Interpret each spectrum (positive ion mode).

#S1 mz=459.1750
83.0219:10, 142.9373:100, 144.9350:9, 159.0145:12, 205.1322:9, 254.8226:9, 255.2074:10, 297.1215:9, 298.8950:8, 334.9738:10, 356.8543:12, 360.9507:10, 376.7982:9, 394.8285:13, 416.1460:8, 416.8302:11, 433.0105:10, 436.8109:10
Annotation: Formula: undetermined. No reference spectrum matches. Observed at 190 s.

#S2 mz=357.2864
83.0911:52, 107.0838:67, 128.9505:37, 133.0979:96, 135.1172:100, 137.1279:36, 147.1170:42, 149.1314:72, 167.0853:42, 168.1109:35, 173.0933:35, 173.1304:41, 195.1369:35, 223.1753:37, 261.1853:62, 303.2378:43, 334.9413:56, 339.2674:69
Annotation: Candidate ion formulas, none certain: C18H37N4O3+ 0.10. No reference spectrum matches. Observed at 248 s.

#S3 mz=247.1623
124.0870:100, 125.0871:13, 165.1160:10, 189.1223:13 "C8H17N2O3+ (loss of C3H6O)", 190.1081:6 "C8H16NO4+ (loss of C3H7N)", 194.1309:7, 206.1315:6
Annotation: Tentative composition C11H23N2O4+. This scan alone may not settle the call. Estimated probability 0.60. Observed at 329 s.

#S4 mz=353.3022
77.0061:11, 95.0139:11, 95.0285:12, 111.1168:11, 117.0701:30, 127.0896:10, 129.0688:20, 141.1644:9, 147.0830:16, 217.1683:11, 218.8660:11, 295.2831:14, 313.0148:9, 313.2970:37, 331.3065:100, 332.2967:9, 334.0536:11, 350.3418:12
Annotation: Low-mass fragments fit 141.1644 C10H21+, 111.1168 C8H15+. Formula: undetermined. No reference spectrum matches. Observed at 344 s.

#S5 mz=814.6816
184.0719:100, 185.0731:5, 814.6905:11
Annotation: A weak lead: SM 42:2;O2, C47H93N2O6P, [M+H]+. The selected precursor is its M+1 isotope peak. Estimated probability 0.66. Observed at 350 s.

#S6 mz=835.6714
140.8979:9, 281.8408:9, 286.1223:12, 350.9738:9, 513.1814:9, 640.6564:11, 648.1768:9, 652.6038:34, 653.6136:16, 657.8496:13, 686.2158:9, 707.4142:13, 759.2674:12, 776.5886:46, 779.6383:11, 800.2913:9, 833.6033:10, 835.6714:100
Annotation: Tentative composition C47H93N2NaO6P+. Observed at 356 s.

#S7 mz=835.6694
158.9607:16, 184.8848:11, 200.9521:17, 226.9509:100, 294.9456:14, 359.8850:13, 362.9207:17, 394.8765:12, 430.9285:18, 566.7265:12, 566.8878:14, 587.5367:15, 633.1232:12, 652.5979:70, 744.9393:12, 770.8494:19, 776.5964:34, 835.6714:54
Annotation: Tentative composition C47H93N2NaO6P+. This scan alone may not settle the call. Observed at 448 s.

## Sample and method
Organism or sample type: Homo sapiens
Instrument: maXis
Preparation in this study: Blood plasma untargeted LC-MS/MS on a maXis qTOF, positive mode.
Sample metadata: clinical group: after antibiotics; treatment: probe drugs (omeprazole, dextromethorphan, caffeine, midazolam); material: blood plasma; method: LC-MS/MS positive mode maXis; time: 005 min after dosing
Study: INN - Drug Metabolism Blood
